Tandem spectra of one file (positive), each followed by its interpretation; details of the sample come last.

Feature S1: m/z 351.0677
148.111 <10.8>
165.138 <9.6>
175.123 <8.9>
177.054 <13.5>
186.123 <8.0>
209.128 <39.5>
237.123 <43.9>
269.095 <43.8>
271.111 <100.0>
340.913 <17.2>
Tentative formulas, best first: C12H19N2O6S2+ (score 0.50, explains 68%). Top candidate: [M+H]+ of C12H18N2O6S2. Under C12H19N2O6S2+: fragments: 271.111 C12H19N2O3S+, 269.095 C12H17N2O3S+, 237.123 C12H17N2O3+, 209.128 C11H17N2O2+, 177.054 C10H9O3+, 175.123 C11H15N2+, 165.138 C10H17N2+, 148.111 C10H14N+. Mass differences fit SO3 to 271.111. RT 280 s.

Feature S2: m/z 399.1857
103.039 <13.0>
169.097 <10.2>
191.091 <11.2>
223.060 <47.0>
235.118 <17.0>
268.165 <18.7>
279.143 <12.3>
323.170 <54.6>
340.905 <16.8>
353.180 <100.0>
Mass differences fit CH2O2 to 353.180. RT 306 s.

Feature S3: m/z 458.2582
247.133 <43.2> (C15H19O3+)
265.143 <54.5> (C15H21O4+)
275.200 <11.9> (C18H27O2+)
283.205 <22.9> (C20H27O+)
301.216 <100.0> (C20H29O2+)
319.226 <25.3> (C20H31O3+)
335.204 <26.7> (C20H31O2S+)
353.214 <26.3> (C20H33O3S+)
440.246 <61.1> (C23H38NO5S+ loss of H2O)
441.230 <13.1> (C23H37O6S+ loss of NH3)
Tentative composition C23H40NO6S+. Estimated probability 0.67. RT 357 s.
Chance of each structure for C23H39NO6S [M+H]+: eLTB3, CCCCCC=CCC(O)CC=CC=CC(SCC(N)C(=O)O)C(O)CCCC(=O)O 0.08; CCCCCC(O)C=CC1C(SCC(N)C(=O)O)CC(=O)C1CCCCCCC(=O)O (in silico) 0.05; something else 0.87

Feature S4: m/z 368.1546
131.911 <12.8>
157.086 <95.7> (C8H13O3+)
175.096 <100.0> (C8H15O4+)
197.020 <13.4>
197.040 <13.7>
197.157 <15.1>
200.028 <17.2>
270.173 <12.5>
340.992 <47.9>
342.872 <16.3>
Tentative composition C14H26NO10+. Estimated probability 0.78. RT 295 s.

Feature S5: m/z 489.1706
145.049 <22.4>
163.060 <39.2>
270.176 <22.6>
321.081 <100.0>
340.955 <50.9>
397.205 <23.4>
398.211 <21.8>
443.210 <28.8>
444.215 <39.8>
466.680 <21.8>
Not annotated. RT 318 s.

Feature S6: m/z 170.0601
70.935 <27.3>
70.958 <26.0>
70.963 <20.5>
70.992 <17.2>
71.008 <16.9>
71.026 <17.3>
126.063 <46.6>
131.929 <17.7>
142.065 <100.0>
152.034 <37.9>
Tentative composition C11H8NO+. Some main peaks are unassigned, so the spectrum may be mixed. RT 225 s.

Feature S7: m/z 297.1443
70.972 <11.6>
70.976 <9.9>
70.993 <8.6>
192.102 <45.8> (C11H14NO2+)
200.030 <8.4>
209.128 <15.1> (C11H17N2O2+ loss of C3H4O3)
239.139 <53.4> (C12H19N2O3+ loss of C2H2O2)
251.138 <23.1> (C13H19N2O3+ loss of CH2O2)
255.134 <15.9> (C12H19N2O4+ loss of C2H2O)
279.134 <100.0> (C14H19N2O4+ loss of H2O)
C14H21N2O5+; most likely C14H20N2O5 as [M+H]+. No structure assigned. Estimated probability 0.87. RT 337 s.

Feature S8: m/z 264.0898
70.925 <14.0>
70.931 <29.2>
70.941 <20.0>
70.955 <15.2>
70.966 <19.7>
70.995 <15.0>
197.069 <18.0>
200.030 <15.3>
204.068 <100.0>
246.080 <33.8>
C10H18NO5S+; most likely C10H17NO5S as [M+H]+. No structure assigned. Some main peaks are unassigned, so the spectrum may be mixed. RT 316 s.

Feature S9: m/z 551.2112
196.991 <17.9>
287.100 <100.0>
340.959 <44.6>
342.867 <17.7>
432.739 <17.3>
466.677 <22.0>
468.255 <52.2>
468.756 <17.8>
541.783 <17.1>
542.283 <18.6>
Ion formula C26H32N4NaO8+; adduct and structure open. Another ion of the same compound would help confirm this. Some main peaks are unassigned, so the spectrum may be mixed. RT 291 s.

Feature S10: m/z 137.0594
70.938 <10.2>
70.955 <7.2>
70.960 <13.9>
70.979 <6.8>
70.995 <8.3>
81.069 <26.7> (C6H9+ loss of C2O2)
91.054 <11.9> (C7H7+ loss of CH2O2)
93.069 <28.9> (C7H9+ loss of CO2)
109.064 <100.0> (C7H9O+ loss of CO)
119.049 <22.8> (C8H7O+ loss of H2O)
C8H9O2+; most likely C8H8O2 as [M+H]+. No structure assigned. Estimated probability 0.81. RT 234 s.

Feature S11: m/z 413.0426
131.919 <4.1>
197.058 <3.5>
197.082 <3.5>
197.112 <3.9>
197.166 <4.5>
200.027 <4.7>
325.063 <100.0> (C12H14ClN6OS+ loss of C2O4)
340.958 <13.2>
342.873 <3.6>
369.053 <14.0> (C13H14ClN6O3S+ loss of CO2)
Tentative composition C14H14ClN6O5S+. Estimated probability 0.57. RT 287 s.

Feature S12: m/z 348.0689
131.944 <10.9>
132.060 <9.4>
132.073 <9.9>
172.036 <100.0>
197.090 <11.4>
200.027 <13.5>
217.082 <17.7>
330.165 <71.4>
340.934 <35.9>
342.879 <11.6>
Tentative composition C14H15NNaO8+. Another ion of the same compound would help confirm this. Some main peaks are unassigned, so the spectrum may be mixed. RT 232 s.

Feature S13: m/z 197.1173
70.925 <3.7>
70.929 <3.5>
70.945 <6.3>
71.008 <4.1>
107.085 <5.5> (C8H11+ loss of C3H6O3)
135.116 <64.5> (C10H15+ loss of CH2O3)
137.059 <3.7>
161.096 <14.7> (C11H13O+ loss of 2 H2O)
179.070 <36.6>
179.106 <100.0> (C11H15O2+ loss of H2O)
Likely Loliolide, CC1(C)CC(O)CC2(C)OC(=O)C=C12 (C11H16O3, [M+H]+). Likely class: Benzofurans. Estimated probability 0.82. RT 313 s.
Chance of each structure for C11H16O3 [M+H]+: Loliolide, CC1(C)CC(O)CC2(C)OC(=O)C=C12 0.82; something else 0.18

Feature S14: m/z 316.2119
95.085 <100.0> (C7H11+)
113.096 <84.3> (C7H13O+)
120.071 <18.8>
155.106 <30.9> (C9H15O2+)
197.068 <21.6>
200.029 <19.0>
244.140 <31.4>
257.138 <100.0> (C13H21O5+ loss of C3H9N)
270.157 <19.7>
270.192 <20.0>
Tentative composition C16H30NO5+. Estimated probability 0.85. RT 359 s.

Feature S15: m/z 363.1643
151.111 <24.9> (C10H15O+)
169.122 <100.0> (C10H17O2+)
171.138 <11.0> (C10H19O2+)
187.132 <24.0> (C10H19O3+)
197.107 <9.1>
197.170 <8.9>
200.025 <9.0>
341.009 <27.6>
342.886 <9.5>
345.152 <10.4>
C16H27O9+; most likely C16H26O9 as [M+H]+. No structure assigned. Estimated probability 0.73. RT 269 s.

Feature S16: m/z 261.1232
70.935 <8.1>
70.937 <6.7>
70.948 <5.9>
70.981 <6.0>
136.075 <100.0> (C8H10NO+)
147.044 <10.8> (C9H7O2+)
155.081 <13.9> (C7H11N2O2+)
215.139 <7.6>
233.128 <64.3> (C13H17N2O2+ loss of CO)
243.115 <8.5>
C14H17N2O3+; most likely C14H16N2O3 as [M+H]+. No structure assigned. Estimated probability 0.90. RT 264 s.

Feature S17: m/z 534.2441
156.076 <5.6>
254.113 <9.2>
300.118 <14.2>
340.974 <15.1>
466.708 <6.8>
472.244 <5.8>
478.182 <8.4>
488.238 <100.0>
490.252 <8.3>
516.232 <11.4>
Tentative formulas, best first: C26H36N3O9+ (score 0.75, explains 67%). Top candidate: [M+H]+ of C26H35N3O9. Under C26H36N3O9+: fragment formulas: 516.232 C26H34N3O8+, 490.252 C25H36N3O7+, 488.238 C25H34N3O7+, 478.182 C22H28N3O9+, 472.244 C25H34N3O6+, 300.118 C12H18N3O6+, 254.113 C11H16N3O4+, 156.076 C6H10N3O2+. Mass differences fit H2O to 516.232, CH2O2 to 488.238. RT 341 s.

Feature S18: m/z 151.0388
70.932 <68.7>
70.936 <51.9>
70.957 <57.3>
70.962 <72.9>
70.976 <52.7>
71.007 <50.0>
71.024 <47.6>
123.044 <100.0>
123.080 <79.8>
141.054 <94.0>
Ion formula C8H7O3+; adduct and structure open. Some main peaks are unassigned, so the spectrum may be mixed. RT 263 s.

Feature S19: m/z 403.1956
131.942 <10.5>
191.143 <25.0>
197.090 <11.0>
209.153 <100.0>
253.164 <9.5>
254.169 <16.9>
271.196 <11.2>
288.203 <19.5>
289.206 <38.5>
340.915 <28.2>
Tentative composition C19H31O9+. RT 282 s.

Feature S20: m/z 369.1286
130.065 <16.3> (C9H8N+)
176.070 <100.0> (C10H10NO2+)
197.250 <3.5>
200.029 <4.2>
270.170 <4.4>
340.997 <8.1>
341.032 <3.6>
342.864 <3.4>
352.102 <12.2> (C16H18NO8+ loss of NH3)
352.877 <3.8>
Tentative composition C16H21N2O8+. Another ion of the same compound would help confirm this. Estimated probability 0.70. RT 336 s.

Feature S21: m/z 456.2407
263.179 <13.0> (C20H23+)
273.185 <12.3> (C18H25O2+)
281.190 <32.6> (C20H25O+)
299.200 <78.8> (C20H27O2+)
317.211 <57.5> (C20H29O3+)
333.188 <30.8> (C20H29O2S+)
340.942 <12.1>
351.199 <51.8> (C20H31O3S+)
438.230 <100.0> (C23H36NO5S+ loss of H2O)
439.214 <19.8> (C23H35O6S+ loss of NH3)
C23H38NO6S+; most likely C23H37NO6S as [M+H]+. No structure assigned. Estimated probability 0.77. RT 354 s.

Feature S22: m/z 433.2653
173.128 <16.9> (C8H17N2O2+)
201.123 <66.7> (C9H17N2O3+)
215.139 <20.3> (C10H19N2O3+)
219.134 <100.0> (C9H19N2O4+)
270.147 <17.0> (C17H20NO2+)
284.160 <92.1> (C13H22N3O4+)
320.180 <18.8> (C13H26N3O6+)
340.934 <42.3>
397.244 <76.3> (C19H33N4O5+ loss of 2 H2O)
415.255 <50.8> (C19H35N4O6+ loss of H2O)
C19H37N4O7+; most likely C19H36N4O7 as [M+H]+. No structure assigned. Likely class: Polypeptides. Estimated probability 0.88. RT 303 s.

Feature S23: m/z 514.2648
200.031 <9.8>
239.179 <12.5> (C18H23+)
270.176 <12.0>
285.185 <100.0> (C19H25O2+)
303.195 <37.9> (C19H27O3+)
340.921 <28.1>
342.878 <9.9>
352.884 <9.7>
461.216 <9.6> (C25H33O8+ loss of 2 H2O + NH3)
466.694 <12.1>
C25H40NO10+; most likely C25H36O10 as [M+NH4]+. No structure assigned. Estimated probability 0.72. RT 345 s.

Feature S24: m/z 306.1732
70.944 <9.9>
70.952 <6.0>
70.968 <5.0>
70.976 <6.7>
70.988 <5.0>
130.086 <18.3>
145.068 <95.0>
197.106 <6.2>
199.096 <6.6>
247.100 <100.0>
Tentative formulas, best first: C14H28NO4S+ (score 0.43, explains 42%). Mass differences fit C3H9N to 247.100. RT 341 s.

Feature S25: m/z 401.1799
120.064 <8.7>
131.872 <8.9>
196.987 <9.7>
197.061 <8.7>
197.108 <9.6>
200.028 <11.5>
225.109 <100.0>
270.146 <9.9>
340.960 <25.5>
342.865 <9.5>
Tentative composition C19H29O9+. A better scan would help confirm this. Some main peaks are unassigned, so the spectrum may be mixed. RT 301 s.

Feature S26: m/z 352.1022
162.055 <25.8> (C9H8NO2+)
176.070 <100.0> (C10H10NO2+)
197.056 <15.3>
197.139 <17.2>
200.030 <16.6>
218.081 <77.0> (C12H12NO3+)
270.189 <18.6>
334.092 <86.8> (C16H16NO7+ loss of H2O)
340.974 <47.2>
342.873 <20.6>
Tentative composition C16H18NO8+. Estimated probability 0.81. RT 337 s.

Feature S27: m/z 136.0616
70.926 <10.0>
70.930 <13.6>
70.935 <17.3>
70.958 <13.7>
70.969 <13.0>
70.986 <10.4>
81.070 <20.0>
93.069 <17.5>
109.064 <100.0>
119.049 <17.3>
Tentative composition C5H6N5+. Some main peaks are unassigned, so the spectrum may be mixed. RT 229 s.

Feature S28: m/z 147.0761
70.926 <15.6>
70.949 <11.5>
70.954 <12.2>
70.968 <10.4>
70.999 <11.5>
71.016 <10.7>
119.049 <14.0>
119.085 <23.6>
130.050 <100.0> (C5H8NO3+ loss of NH3)
131.913 <9.2>
Likely Glutamine, NC(=O)CCC(N)C(=O)O (C5H10N2O3, [M+H]+). Estimated probability 0.84. RT 322 s.
Chance of each structure for C5H10N2O3 [M+H]+: Glutamine, NC(=O)CCC(N)C(=O)O 0.84; something else 0.16

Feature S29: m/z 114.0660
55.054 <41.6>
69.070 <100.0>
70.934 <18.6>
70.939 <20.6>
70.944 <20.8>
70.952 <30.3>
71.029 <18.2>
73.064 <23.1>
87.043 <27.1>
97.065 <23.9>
Tentative composition C4H8N3O+. The call may need more than this one scan. Some main peaks are unassigned, so the spectrum may be mixed. RT 263 s.

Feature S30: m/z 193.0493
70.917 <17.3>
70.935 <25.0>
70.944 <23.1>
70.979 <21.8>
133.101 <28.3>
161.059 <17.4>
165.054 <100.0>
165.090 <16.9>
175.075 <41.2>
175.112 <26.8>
Tentative composition C10H9O4+. Some main peaks are unassigned, so the spectrum may be mixed. RT 316 s.

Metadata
Organism or sample type: Homo sapiens
Instrument: LTQ Orbitrap
Time: 24 h
Material: urine
Method: positive ionization, DDA, LTQ Orbitrap
Treatment: blueberry (Vaccinium corymbosum) supplement
Dataset: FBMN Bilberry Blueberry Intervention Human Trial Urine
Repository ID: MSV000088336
